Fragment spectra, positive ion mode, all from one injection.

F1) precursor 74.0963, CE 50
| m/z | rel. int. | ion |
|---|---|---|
| 74.0963 | 999 | C4H12N+ (precursor) |
| 46.0651 | 119 | C2H8N+ |
| 40.0635 | 9 |  |
| 55.9744 | 8 |  |
Result: Composition C4H12N+; not identified further. It comes off at 460 s.

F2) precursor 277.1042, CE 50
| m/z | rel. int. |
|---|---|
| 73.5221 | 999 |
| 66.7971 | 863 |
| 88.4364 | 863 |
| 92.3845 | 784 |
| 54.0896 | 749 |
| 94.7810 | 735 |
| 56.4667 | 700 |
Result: Composition C10H22KO6+; not identified further. Another ion of the same compound would help confirm this. Some main peaks are unassigned, so the spectrum may be mixed. It comes off at 462 s.

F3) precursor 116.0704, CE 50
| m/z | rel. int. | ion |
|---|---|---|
| 70.0650 | 999 | C4H8N+ |
| 116.0704 | 236 | C5H10NO2+ (precursor) |
| 67.4943 | 32 |  |
| 73.1513 | 31 |  |
Result: Likely formula C5H9NO2 ([M+H]+, ion C5H10NO2+). Class: Carboxylic acids and derivatives. A better scan would help confirm this. It comes off at 460 s.
Ranked candidates for C5H9NO2 [M+H]+: Proline, O=C(O)C1CCCN1, p=0.33 | Allylglycine, C=CCC(N)C(=O)O, p=0.03 | not listed, p=0.64

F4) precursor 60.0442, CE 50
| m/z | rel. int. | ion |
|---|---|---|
| 60.0443 | 999 | C2H6NO+ (precursor) |
| 43.0178 | 379 | C2H3O+ |
| 42.0337 | 22 | C2H4N+ |
| 56.5924 | 15 |  |
Result: Composition C2H6NO+; not identified further. The spectrum may be mixed. It comes off at 461 s.

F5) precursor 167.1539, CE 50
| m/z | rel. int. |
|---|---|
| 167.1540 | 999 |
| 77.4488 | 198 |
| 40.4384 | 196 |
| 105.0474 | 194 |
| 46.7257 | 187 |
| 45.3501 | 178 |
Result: Best ion formula, uncertain: C10H19N2+. Another ion of the same compound would help confirm this. It comes off at 459 s.

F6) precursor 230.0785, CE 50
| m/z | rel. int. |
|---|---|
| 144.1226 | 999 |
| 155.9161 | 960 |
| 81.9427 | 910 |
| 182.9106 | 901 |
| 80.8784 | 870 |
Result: Composition C8H17KNO4+; not identified further. Another ion of the same compound would help confirm this. Some main peaks are unassigned, so the spectrum may be mixed. It comes off at 461 s.

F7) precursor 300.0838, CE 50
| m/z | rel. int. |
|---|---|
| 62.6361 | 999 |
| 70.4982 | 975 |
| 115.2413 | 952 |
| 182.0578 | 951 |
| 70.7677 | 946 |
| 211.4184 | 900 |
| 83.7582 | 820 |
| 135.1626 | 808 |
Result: Composition C11H19KNO6+; not identified further. Another ion of the same compound would help confirm this. Some main peaks are unassigned, so the spectrum may be mixed. It comes off at 459 s.

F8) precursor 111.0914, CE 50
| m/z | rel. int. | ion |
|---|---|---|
| 111.0915 | 999 | C6H11N2+ (precursor) |
| 70.0650 | 207 | C4H8N+ |
| 81.1444 | 29 |  |
| 50.6062 | 29 |  |
| 94.2353 | 26 |  |
| 54.6085 | 25 |  |
| 67.9163 | 24 |  |
Result: Composition C6H11N2+; not identified further. A better scan would help confirm this. It comes off at 461 s.

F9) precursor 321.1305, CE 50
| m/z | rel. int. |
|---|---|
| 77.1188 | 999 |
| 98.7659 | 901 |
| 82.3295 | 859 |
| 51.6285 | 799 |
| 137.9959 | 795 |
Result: Best ion formula, uncertain: C12H26KO7+. Another ion of the same compound would help confirm this. Some main peaks are unassigned, so the spectrum may be mixed. It comes off at 458 s.

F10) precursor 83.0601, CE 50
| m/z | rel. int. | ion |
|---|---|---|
| 42.0338 | 999 | C2H4N+ |
| 83.0605 | 99 | C4H7N2+ (precursor) |
| 75.8985 | 36 |  |
| 61.5489 | 35 |  |
Result: Composition C4H7N2+; not identified further. A better scan would help confirm this. It comes off at 459 s.

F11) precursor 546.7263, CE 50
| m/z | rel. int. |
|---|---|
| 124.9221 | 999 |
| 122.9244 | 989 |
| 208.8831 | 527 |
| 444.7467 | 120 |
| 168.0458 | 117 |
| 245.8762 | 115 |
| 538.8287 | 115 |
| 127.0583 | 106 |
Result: Likely inorganic or metal-containing ion. It comes off at 462 s.

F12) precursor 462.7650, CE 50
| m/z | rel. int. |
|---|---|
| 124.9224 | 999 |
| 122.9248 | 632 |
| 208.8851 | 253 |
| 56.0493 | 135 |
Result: Likely inorganic or metal-containing ion. It comes off at 462 s.

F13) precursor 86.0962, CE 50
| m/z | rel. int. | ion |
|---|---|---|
| 86.0965 | 999 | C5H12N+ (precursor) |
| 44.0495 | 877 | C2H6N+ |
| 41.3790 | 435 |  |
| 45.9626 | 430 |  |
Result: Composition C5H12N+; not identified further. A better scan would help confirm this. It comes off at 460 s.
Ranked candidates for C5H11N [M+H]+: Piperidine, C1CCNCC1, p=0.21 | not listed, p=0.79

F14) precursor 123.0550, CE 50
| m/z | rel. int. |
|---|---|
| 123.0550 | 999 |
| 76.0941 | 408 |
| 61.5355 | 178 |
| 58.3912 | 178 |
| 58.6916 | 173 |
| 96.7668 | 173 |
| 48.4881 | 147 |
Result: Composition C6H7N2O+; not identified further. A better scan would help confirm this. The spectrum may be mixed. It comes off at 460 s.

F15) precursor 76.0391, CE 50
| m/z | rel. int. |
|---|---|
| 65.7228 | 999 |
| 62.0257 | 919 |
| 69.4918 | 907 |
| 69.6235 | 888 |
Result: Best ion formula, uncertain: C2H6NO2+. A better scan would help confirm this. Some main peaks are unassigned, so the spectrum may be mixed. It comes off at 459 s.

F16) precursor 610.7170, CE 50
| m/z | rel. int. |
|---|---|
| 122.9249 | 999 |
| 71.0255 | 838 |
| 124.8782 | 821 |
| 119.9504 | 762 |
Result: Likely inorganic or metal-containing ion. It comes off at 461 s.

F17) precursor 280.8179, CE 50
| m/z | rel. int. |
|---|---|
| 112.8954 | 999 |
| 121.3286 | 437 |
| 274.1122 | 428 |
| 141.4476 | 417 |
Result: Likely inorganic or metal-containing ion. It comes off at 458 s.

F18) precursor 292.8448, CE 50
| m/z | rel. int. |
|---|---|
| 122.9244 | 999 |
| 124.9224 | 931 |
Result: Likely inorganic or metal-containing ion. It comes off at 459 s.

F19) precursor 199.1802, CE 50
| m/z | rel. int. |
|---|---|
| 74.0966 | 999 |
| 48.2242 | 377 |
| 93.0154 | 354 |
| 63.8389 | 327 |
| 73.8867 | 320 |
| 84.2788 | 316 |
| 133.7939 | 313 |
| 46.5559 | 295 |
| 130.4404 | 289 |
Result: Likely formula C11H22N2O ([M+H]+, ion C11H23N2O+). Some main peaks are unassigned, so the spectrum may be mixed. It comes off at 459 s.

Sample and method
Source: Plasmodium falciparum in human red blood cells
Acquired on: Thermo Orbitrap Exploris 240
This injection: health: infected; time: 8 h; strain: PfD7-GFP; material: red blood cells; treatment: vehicle (DMSO); chromatography: HILIC; Atlantis Premier BEH Z-HILIC (100 x 2.1mm, 1.7um)
Study: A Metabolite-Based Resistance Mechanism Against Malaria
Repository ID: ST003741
